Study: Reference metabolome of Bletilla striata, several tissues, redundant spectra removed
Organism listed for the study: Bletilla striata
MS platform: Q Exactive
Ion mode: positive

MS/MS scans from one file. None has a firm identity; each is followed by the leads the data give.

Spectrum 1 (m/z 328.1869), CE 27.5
• 56.0503 = 25
• 69.0707 = 59 "C5H9+"
• 74.0608 = 52 "C3H8NO+"
• 86.0971 = 999 "C5H12N+"
• 98.9847 = 92
• 126.0552 = 78 "C6H8NO2+"
• 239.1391 = 212 "C12H19N2O3+ (C3H7NO2 lost)"
• 257.1497 = 29
Ion formula probably C15H26N3O5+.

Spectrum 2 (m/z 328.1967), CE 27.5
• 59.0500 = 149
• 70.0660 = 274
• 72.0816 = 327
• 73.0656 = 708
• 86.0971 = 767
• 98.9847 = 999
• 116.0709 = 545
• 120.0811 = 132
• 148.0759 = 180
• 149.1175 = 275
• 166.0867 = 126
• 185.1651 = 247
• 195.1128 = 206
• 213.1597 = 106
Fragments with one fitting formula: 149.1175 C7H17O3+, 120.0811 C8H10N+, 116.0709 C5H10NO2+, 86.0971 C5H12N+. Often a marker: 86.0971 (leucine or isoleucine immonium); isomers are possible.

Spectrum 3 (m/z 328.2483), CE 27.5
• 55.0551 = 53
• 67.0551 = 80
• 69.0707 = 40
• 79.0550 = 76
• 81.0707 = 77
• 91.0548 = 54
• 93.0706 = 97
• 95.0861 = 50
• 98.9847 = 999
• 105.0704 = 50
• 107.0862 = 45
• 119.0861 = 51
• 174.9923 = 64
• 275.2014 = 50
Ion C18H34NO4+, likely [M+NH4]+ of C18H30O4; structure open. Some main peaks are unassigned, so the spectrum may be mixed.

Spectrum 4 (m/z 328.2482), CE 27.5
• 55.0551 = 498 "C4H7+"
• 67.0550 = 123 "C5H7+"
• 79.0551 = 230 "C6H7+"
• 81.0706 = 162 "C6H9+"
• 83.0862 = 333 "C6H11+"
• 91.0549 = 130 "C7H7+"
• 97.1017 = 671 "C7H13+"
• 98.9847 = 999
• 105.0702 = 118 "C8H9+"
• 107.0860 = 642 "C8H11+"
• 125.0963 = 599 "C8H13O+"
• 171.1019 = 163 "C9H15O3+ (C9H19NO lost)"
• 189.1122 = 716 "C9H17O4+ (C9H17N lost)"
• 275.2008 = 564 "C18H27O2+ (2 H2O + NH3 lost)"
Ion formula C18H34NO4+; adduct and structure open.

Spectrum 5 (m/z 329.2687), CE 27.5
• 55.0551 = 281 "C4H7+"
• 67.0551 = 284 "C5H7+"
• 69.0708 = 369 "C5H9+"
• 79.0550 = 217 "C6H7+"
• 81.0707 = 406 "C6H9+"
• 83.0863 = 228 "C6H11+"
• 93.0705 = 262 "C7H9+"
• 95.0861 = 293 "C7H11+"
• 97.1018 = 194 "C7H13+"
• 98.9848 = 999
• 121.1015 = 412 "C9H13+"
• 135.1170 = 265 "C10H15+ (C9H22O4 lost)"
• 219.2110 = 371 "C16H27+ (C3H10O4 lost)"
• 237.2213 = 287 "C16H29O+ (C3H8O3 lost)"
Ion formula C19H37O4+; adduct and structure open. Likely class: Glycerolipids.

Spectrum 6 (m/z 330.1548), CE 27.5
• 70.0660 = 162 "C4H8N+"
• 72.0816 = 263 "C4H10N+"
• 84.0812 = 55 "C5H10N+"
• 86.0971 = 355 "C5H12N+"
• 98.9847 = 297
• 105.0702 = 55 "C8H9+"
• 107.0734 = 225 "C7H9N+•"
• 117.0576 = 331 "C8H7N+•"
• 132.0810 = 855 "C9H10N+ (C6H14O7 lost)"
• 136.0757 = 73 "C8H10NO+ (C7H14O6 lost)"
• 150.0915 = 999 "C9H12NO+ (C6H12O6 lost)"
• 168.1021 = 61 "C9H14NO2+ (C6H10O5 lost)"
• 185.1651 = 155
• 213.1599 = 66
Ion C15H24NO7+, likely [M+H]+ of C15H23NO7; structure open.

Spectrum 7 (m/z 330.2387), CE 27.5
• 55.0551 = 79 "C4H7+"
• 69.0706 = 20
• 72.0816 = 999 "C4H10N+"
• 86.0608 = 21
• 86.0971 = 58 "C5H12N+"
• 98.9845 = 27
• 171.1493 = 354 "C9H19N2O+ (C7H13NO3 lost)"
• 192.1019 = 35
• 198.1127 = 60 "C10H16NO3+ (C6H16N2O lost)"
• 199.1442 = 179 "C10H19N2O2+ (C6H13NO2 lost)"
• 216.1230 = 66 "C10H18NO4+ (C6H14N2 lost)"
• 231.1705 = 41 "C11H23N2O3+ (C5H9NO lost)"
Ion C16H32N3O4+, likely [M+H]+ of C16H31N3O4; structure open.
Possible structures for C16H31N3O4 [M+H]+ (probability): Val-Val-Leu, CC(C)CC(NC(=O)C(NC(=O)C(N)C(C)C)C(C)C)C(=O)O, p=0.29; Val-Val-Ile, CCC(C)C(NC(=O)C(NC(=O)C(N)C(C)C)C(C)C)C(=O)O, p=0.18; not listed, p=0.53

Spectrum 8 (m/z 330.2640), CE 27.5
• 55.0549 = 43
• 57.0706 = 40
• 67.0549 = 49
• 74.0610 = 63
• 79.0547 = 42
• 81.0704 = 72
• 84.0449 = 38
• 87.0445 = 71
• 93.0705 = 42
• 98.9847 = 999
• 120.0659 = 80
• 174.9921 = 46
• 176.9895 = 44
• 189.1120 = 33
Ion C18H36NO4+, likely [M+NH4]+ of C18H32O4; structure open. Some main peaks are unassigned, so the spectrum may be mixed.

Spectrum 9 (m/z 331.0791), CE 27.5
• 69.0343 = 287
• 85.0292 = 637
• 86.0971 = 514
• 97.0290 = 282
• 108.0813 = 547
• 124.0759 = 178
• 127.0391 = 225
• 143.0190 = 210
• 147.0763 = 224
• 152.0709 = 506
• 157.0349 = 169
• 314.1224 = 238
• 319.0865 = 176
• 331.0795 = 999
Fragments with one fitting formula: 152.0709 C8H10NO2+, 127.0391 C6H7O3+, 124.0759 C7H10NO+, 108.0813 C7H10N+, 97.0290 C5H5O2+, 86.0971 C5H12N+, 85.0292 C4H5O2+. Often a marker: 86.0971 (leucine or isoleucine immonium); isomers are possible.

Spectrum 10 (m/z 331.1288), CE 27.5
• 98.9847 = 205
• 162.0551 = 82 "C9H8NO2+ (C8H11NO3 lost)"
• 189.0660 = 80 "C10H9N2O2+ (C7H10O3 lost)"
• 201.1025 = 82 "C12H13N2O+ (C5H6O4 lost)"
• 215.0818 = 172 "C12H11N2O2+ (C5H8O3 lost)"
• 215.1166 = 54
• 229.0973 = 155 "C13H13N2O2+ (C4H6O3 lost)"
• 243.1132 = 72 "C14H15N2O2+ (C3H4O3 lost)"
• 257.0923 = 98 "C14H13N2O3+ (C3H6O2 lost)"
• 257.1288 = 79 "C15H17N2O2+ (C2H2O3 lost)"
• 271.1080 = 72 "C15H15N2O3+ (C2H4O2 lost)"
• 285.1234 = 137 "C16H17N2O3+ (CH2O2 lost)"
• 313.1181 = 236
• 331.1288 = 999 "C17H19N2O5+ precursor"
Ion formula probably C17H19N2O5+.

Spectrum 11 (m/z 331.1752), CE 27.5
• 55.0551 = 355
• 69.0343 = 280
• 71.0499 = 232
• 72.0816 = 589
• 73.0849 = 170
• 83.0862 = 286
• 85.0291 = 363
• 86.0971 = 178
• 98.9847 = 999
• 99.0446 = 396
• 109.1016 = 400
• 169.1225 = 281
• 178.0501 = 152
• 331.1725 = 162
Losses from the precursor: C6H10O5 to 169.1225. Fragments with one fitting formula: 169.1225 C10H17O2+, 109.1016 C8H13+, 99.0446 C5H7O2+, 86.0971 C5H12N+, 85.0291 C4H5O2+, 83.0862 C6H11+. Often a marker: 86.0971 (leucine or isoleucine immonium); isomers are possible.

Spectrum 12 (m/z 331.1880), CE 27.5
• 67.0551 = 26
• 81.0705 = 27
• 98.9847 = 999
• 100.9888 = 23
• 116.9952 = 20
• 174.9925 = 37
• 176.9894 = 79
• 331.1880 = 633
Ion formula probably C18H28NaO4+.

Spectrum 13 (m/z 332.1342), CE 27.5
• 69.0343 = 112 "C4H5O+"
• 85.0291 = 162 "C4H5O2+"
• 86.0971 = 115 "C5H12N+"
• 97.0290 = 70 "C5H5O2+"
• 108.0812 = 999 "C7H10N+"
• 124.0760 = 192 "C7H10NO+"
• 134.0601 = 111 "C8H8NO+ (C6H14O7 lost)"
• 136.0758 = 140 "C8H10NO+ (C6H12O7 lost)"
• 152.0707 = 787 "C8H10NO2+ (C6H12O6 lost)"
• 161.0563 = 65
• 170.0814 = 110 "C8H12NO3+ (C6H10O5 lost)"
• 314.1235 = 392 "C14H20NO7+ (H2O lost)"
• 321.1035 = 54
• 332.1347 = 523 "C14H22NO8+ precursor"
Tentatively Pyridoxine + O-Hex, Cc1ncc(COC2OC(CO)C(O)C(O)C2O)c(CO)c1O or a related isomer (C14H21NO8, [M+H]+). Likely class: Pyridines and derivatives.
Possible structures for C14H21NO8 [M+H]+ (probability): Pyridoxine + O-Hex, Cc1ncc(COC2OC(CO)C(O)C(O)C2O)c(CO)c1O, p=0.24; Cc1ncc(COCC2OC(O)C(O)C(O)C2O)c(CO)c1O, p=0.06; Cc1ncc(COC2(CO)OC(CO)C(O)C2O)c(CO)c1O, p=0.04; not listed, p=0.66

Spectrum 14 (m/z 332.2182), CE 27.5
• 56.0504 = 110 "C3H6N+"
• 69.0707 = 73 "C5H9+"
• 72.0816 = 439 "C4H10N+"
• 74.0608 = 258 "C3H8NO+"
• 84.0450 = 84 "C4H6NO+"
• 86.0971 = 220 "C5H12N+"
• 98.9848 = 83
• 101.0714 = 233 "C4H9N2O+"
• 107.0497 = 83 "C7H7O+"
• 128.1073 = 170 "C7H14NO+"
• 173.1287 = 999 "C8H17N2O2+ (C7H13NO3 lost)"
• 187.1442 = 120 "C9H19N2O2+ (C6H11NO3 lost)"
• 200.1281 = 178 "C10H18NO3+ (C5H12N2O2 lost)"
• 201.1234 = 297 "C9H17N2O3+ (C6H13NO2 lost)"
Ion C15H30N3O5+, likely [M+H]+ of C15H29N3O5; structure open.
Possible structures for C15H29N3O5 [M+H]+ (probability): Thr-Val-Leu, CC(C)CC(NC(=O)C(NC(=O)C(N)C(C)O)C(C)C)C(=O)O, p=0.20; Thr-Val-Ile, CCC(C)C(NC(=O)C(NC(=O)C(N)C(C)O)C(C)C)C(=O)O, p=0.14; not listed, p=0.66

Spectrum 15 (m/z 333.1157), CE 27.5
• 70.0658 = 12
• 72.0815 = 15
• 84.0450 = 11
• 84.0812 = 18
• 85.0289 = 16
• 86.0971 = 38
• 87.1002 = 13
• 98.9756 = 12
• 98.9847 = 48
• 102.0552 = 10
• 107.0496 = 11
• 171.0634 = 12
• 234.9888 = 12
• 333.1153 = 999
Losses from the precursor: C6H10O5 to 171.0634. Fragments with one fitting formula: 107.0496 C7H7O+, 102.0552 C4H8NO2+, 86.0971 C5H12N+, 85.0289 C4H5O2+, 84.0812 C5H10N+, 84.0450 C4H6NO+, 72.0815 C4H10N+, 70.0658 C4H8N+. Often a marker: 86.0971 (leucine or isoleucine immonium), 84.0812 (lysine or pipecolate immonium), 84.0450 (glutamate or glutamine fragment); isomers are possible.

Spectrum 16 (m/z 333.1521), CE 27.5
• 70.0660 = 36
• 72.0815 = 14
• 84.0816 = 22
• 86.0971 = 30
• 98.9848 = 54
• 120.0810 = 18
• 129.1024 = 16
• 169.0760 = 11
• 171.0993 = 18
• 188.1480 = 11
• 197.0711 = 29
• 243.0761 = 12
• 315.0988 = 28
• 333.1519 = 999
Losses from the precursor: C6H10O5 to 171.0993. Fragments with one fitting formula: 129.1024 C6H13N2O+, 120.0810 C8H10N+, 86.0971 C5H12N+, 72.0815 C4H10N+. Often a marker: 120.0810 (phenylalanine immonium), 86.0971 (leucine or isoleucine immonium); isomers are possible.

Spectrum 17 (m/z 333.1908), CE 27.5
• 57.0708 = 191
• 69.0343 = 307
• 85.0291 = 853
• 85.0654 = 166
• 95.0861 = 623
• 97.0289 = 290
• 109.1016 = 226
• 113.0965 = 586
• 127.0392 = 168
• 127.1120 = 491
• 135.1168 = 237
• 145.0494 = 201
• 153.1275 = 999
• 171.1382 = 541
Losses from the precursor: C6H10O5 to 171.1382, C6H12O6 to 153.1275. Fragments with one fitting formula: 171.1382 C10H19O2+, 153.1275 C10H17O+, 135.1168 C10H15+, 127.1120 C8H15O+, 127.0392 C6H7O3+, 113.0965 C7H13O+, 109.1016 C8H13+, 97.0289 C5H5O2+, 95.0861 C7H11+, 85.0654 C5H9O+, 85.0291 C4H5O2+.

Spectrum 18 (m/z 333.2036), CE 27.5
• 79.0545 = 8 "C6H7+"
• 81.0702 = 10 "C6H9+"
• 93.0701 = 7 "C7H9+"
• 97.0652 = 10 "C6H9O+"
• 98.9847 = 25
• 105.0699 = 11 "C8H9+"
• 119.0857 = 7 "C9H11+"
• 133.1015 = 5 "C10H13+"
• 161.8109 = 6
• 199.0417 = 5
• 263.1260 = 5 "C13H20NaO4+ (C5H10 lost)"
• 315.1582 = 6
• 333.2036 = 999 "C18H30NaO4+ precursor"
Ion formula probably C18H30NaO4+.

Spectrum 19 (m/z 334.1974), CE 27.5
• 56.0504 = 175 "C3H6N+"
• 74.0608 = 874 "C3H8NO+"
• 86.0971 = 316 "C5H12N+"
• 112.0761 = 339 "C6H10NO+"
• 126.0916 = 222 "C7H12NO+"
• 130.0865 = 999 "C6H12NO2+"
• 154.0864 = 336 "C8H12NO2+ (C6H16N2O4 lost)"
• 155.0705 = 212 "C8H11O3+ (C6H17N3O3 lost)"
• 157.0973 = 199 "C7H13N2O2+ (C7H15NO4 lost)"
• 172.0970 = 554 "C8H14NO3+ (C6H14N2O3 lost)"
• 175.1079 = 619 "C7H15N2O3+ (C7H13NO3 lost)"
• 203.1027 = 599 "C8H15N2O4+ (C6H13NO2 lost)"
• 233.1498 = 207 "C10H21N2O4+ (C4H7NO2 lost)"
• 272.1606 = 262 "C12H22N3O4+ (C2H6O2 lost)"
Tentatively Thr-Thr-Leu, CC(C)CC(NC(=O)C(NC(=O)C(N)C(C)O)C(C)O)C(=O)O or a related isomer (C14H27N3O6, [M+H]+).
Possible structures for C14H27N3O6 [M+H]+ (probability): Thr-Thr-Leu, CC(C)CC(NC(=O)C(NC(=O)C(N)C(C)O)C(C)O)C(=O)O, p=0.15; Thr-Thr-Ile, CCC(C)C(NC(=O)C(NC(=O)C(N)C(C)O)C(C)O)C(=O)O, p=0.11; not listed, p=0.74

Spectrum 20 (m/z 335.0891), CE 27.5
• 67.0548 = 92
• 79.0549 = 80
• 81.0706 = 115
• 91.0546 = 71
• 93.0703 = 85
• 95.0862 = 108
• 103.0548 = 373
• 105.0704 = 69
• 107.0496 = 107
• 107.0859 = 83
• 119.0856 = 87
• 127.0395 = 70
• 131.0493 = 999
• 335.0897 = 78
Tentative formulas, best first: C13H20O8P+, score 0.82; C18H16NaO5+, score 0.11. If right, neutral C13H19O8P, [M+H]+. If C13H20O8P+: main product ions: 131.0493 C9H7O+, 127.0395 C6H7O3+, 119.0856 C9H11+, 107.0859 C8H11+, 107.0496 C7H7O+, 105.0704 C8H9+, 103.0548 C8H7+, 95.0862 C7H11+, 93.0703 C7H9+, 91.0546 C7H7+, 81.0706 C6H9+, 79.0549 C6H7+, 67.0548 C5H7+.

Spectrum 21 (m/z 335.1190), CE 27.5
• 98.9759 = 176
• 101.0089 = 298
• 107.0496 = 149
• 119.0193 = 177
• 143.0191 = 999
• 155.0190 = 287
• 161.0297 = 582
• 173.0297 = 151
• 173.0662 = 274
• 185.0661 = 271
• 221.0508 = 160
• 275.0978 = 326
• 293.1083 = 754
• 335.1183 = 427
Losses from the precursor: C2H2O to 293.1083, C2H4O2 to 275.0978, C6H10O5 to 173.0662. Fragments with one fitting formula: 107.0496 C7H7O+.

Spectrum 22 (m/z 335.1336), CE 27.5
• 55.0552 = 123 "C4H7+"
• 57.0708 = 445 "C4H9+"
• 69.0343 = 467 "C4H5O+"
• 82.0658 = 111
• 85.0291 = 999 "C4H5O2+"
• 85.0655 = 993 "C5H9O+"
• 97.0290 = 328 "C5H5O2+"
• 100.1126 = 657
• 107.0495 = 263 "C7H7O+"
• 127.0393 = 337 "C6H7O3+"
• 127.0758 = 128 "C7H11O2+"
• 145.0861 = 649 "C7H13O3+ (C7H10O6 lost)"
• 209.1653 = 190
• 226.1913 = 206
Ion formula probably C14H23O9+.

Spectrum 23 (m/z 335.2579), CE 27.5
• 57.0344 = 254 "C3H5O+"
• 67.0551 = 795 "C5H7+"
• 69.0707 = 158 "C5H9+"
• 79.0549 = 449 "C6H7+"
• 81.0706 = 764 "C6H9+"
• 91.0549 = 225 "C7H7+"
• 93.0705 = 490 "C7H9+"
• 95.0861 = 687 "C7H11+"
• 107.0859 = 260 "C8H11+"
• 109.1016 = 243 "C8H13+"
• 121.1016 = 224 "C9H13+"
• 135.1169 = 164 "C10H15+"
• 261.2218 = 154 "C18H29O+ (C3H6O2 lost)"
• 335.2579 = 999 "C21H35O3+ precursor"
A weak lead: MG 18:3, C21H36O4, [M+H-H2O]+.

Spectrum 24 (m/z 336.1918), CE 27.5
• 55.0550 = 71 "C4H7+"
• 70.0659 = 137 "C4H8N+"
• 72.0816 = 848 "C4H10N+"
• 84.0816 = 70 "C5H10N+"
• 86.0971 = 396 "C5H12N+"
• 107.0495 = 47 "C7H7O+"
• 120.0811 = 999 "C8H10N+"
• 143.1180 = 582 "C7H15N2O+ (C10H11NO3 lost)"
• 159.0917 = 47 "C10H11N2+ (C7H15NO4 lost)"
• 166.0865 = 117 "C9H12NO2+ (C8H14N2O2 lost)"
• 171.1130 = 228 "C8H15N2O2+ (C9H11NO2 lost)"
• 223.1079 = 88 "C11H15N2O3+ (C6H11NO lost)"
• 233.1650 = 212 "C14H21N2O+ (C3H5NO3 lost)"
• 336.1902 = 71 "C17H26N3O4+ precursor"
Tentatively Ala-Val-Phe, CC(N)C(=O)NC(C(=O)NC(Cc1ccccc1)C(=O)O)C(C)C or a related isomer (C17H25N3O4, [M+H]+). Likely class: Polypeptides.
Possible structures for C17H25N3O4 [M+H]+ (probability): Ala-Val-Phe, CC(N)C(=O)NC(C(=O)NC(Cc1ccccc1)C(=O)O)C(C)C, p=0.25; Val-Ala-Phe, CC(NC(=O)C(N)C(C)C)C(=O)NC(Cc1ccccc1)C(=O)O, p=0.07; not listed, p=0.68

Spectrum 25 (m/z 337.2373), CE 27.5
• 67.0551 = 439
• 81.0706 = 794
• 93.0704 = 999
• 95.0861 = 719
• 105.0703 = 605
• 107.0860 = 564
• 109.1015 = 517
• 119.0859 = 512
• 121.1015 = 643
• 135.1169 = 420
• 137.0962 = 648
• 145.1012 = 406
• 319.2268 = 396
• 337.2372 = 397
Losses from the precursor: H2O to 319.2268. Fragments with one fitting formula: 145.1012 C11H13+, 137.0962 C9H13O+, 135.1169 C10H15+, 121.1015 C9H13+, 119.0859 C9H11+, 109.1015 C8H13+, 107.0860 C8H11+, 105.0703 C8H9+, 95.0861 C7H11+, 93.0704 C7H9+, 81.0706 C6H9+.

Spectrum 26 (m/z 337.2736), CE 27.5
• 55.0551 = 417 "C4H7+"
• 57.0344 = 261 "C3H5O+"
• 67.0551 = 857 "C5H7+"
• 69.0707 = 503 "C5H9+"
• 79.0549 = 225 "C6H7+"
• 81.0706 = 825 "C6H9+"
• 83.0862 = 237 "C6H11+"
• 91.0549 = 149 "C7H7+"
• 93.0705 = 231 "C7H9+"
• 95.0861 = 608 "C7H11+"
• 97.1018 = 115 "C7H13+"
• 105.0703 = 122 "C8H9+"
• 109.1015 = 237 "C8H13+"
• 337.2737 = 999 "C21H37O3+ precursor"
Probably MG 18:2, C21H38O4, as [M+H-H2O]+.

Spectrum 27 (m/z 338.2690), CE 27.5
• 55.0551 = 112 "C4H7+"
• 62.0609 = 999 "C2H8NO+"
• 67.0551 = 191 "C5H7+"
• 69.0707 = 119 "C5H9+"
• 71.0863 = 139 "C5H11+"
• 79.0549 = 147 "C6H7+"
• 81.0706 = 226 "C6H9+"
• 91.0549 = 107 "C7H7+"
• 93.0706 = 172 "C7H9+"
• 95.0861 = 145 "C7H11+"
• 105.0704 = 104 "C8H9+"
• 240.1957 = 140 "C14H26NO2+ (C6H10O lost)"
• 320.2588 = 918 "C20H34NO2+ (H2O lost)"
• 338.2699 = 188 "C20H36NO3+ precursor"
Probably NAE 18:3;O, C20H35NO3, as [M+H]+.

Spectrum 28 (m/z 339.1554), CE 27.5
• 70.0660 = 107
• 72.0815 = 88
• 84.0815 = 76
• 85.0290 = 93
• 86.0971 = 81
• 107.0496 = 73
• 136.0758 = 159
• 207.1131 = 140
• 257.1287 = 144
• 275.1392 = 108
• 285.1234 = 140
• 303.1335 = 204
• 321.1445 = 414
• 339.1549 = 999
Losses from the precursor: 3 H2O to 285.1234, CH2O2 + H2O to 275.1392, C5H8O4 to 207.1131, C8H13NO5 to 136.0758. Fragments with one fitting formula: 136.0758 C8H10NO+, 107.0496 C7H7O+, 86.0971 C5H12N+, 85.0290 C4H5O2+, 84.0815 C5H10N+, 72.0815 C4H10N+. Often a marker: 136.0758 (tyrosine immonium), 86.0971 (leucine or isoleucine immonium), 84.0815 (lysine or pipecolate immonium); isomers are possible.

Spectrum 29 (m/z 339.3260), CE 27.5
• 55.0551 = 605 "C4H7+"
• 57.0708 = 871 "C4H9+"
• 67.0551 = 380 "C5H7+"
• 69.0707 = 999 "C5H9+"
• 71.0863 = 613 "C5H11+"
• 81.0706 = 616 "C6H9+"
• 83.0863 = 652 "C6H11+"
• 85.1018 = 327 "C6H13+"
• 93.0705 = 343 "C7H9+"
• 95.0861 = 592 "C7H11+"
• 97.1017 = 539 "C7H13+"
• 107.0859 = 354 "C8H11+"
• 121.1015 = 346 "C9H13+"
• 135.1172 = 331 "C10H15+"
Tentatively 8-hydroxydocosanoic acid, CCCCCCCCCCCCCCC(O)CCCCCCC(=O)O or a related isomer (C22H44O3, [M+H-H2O]+). Likely class: Fatty Acyls.
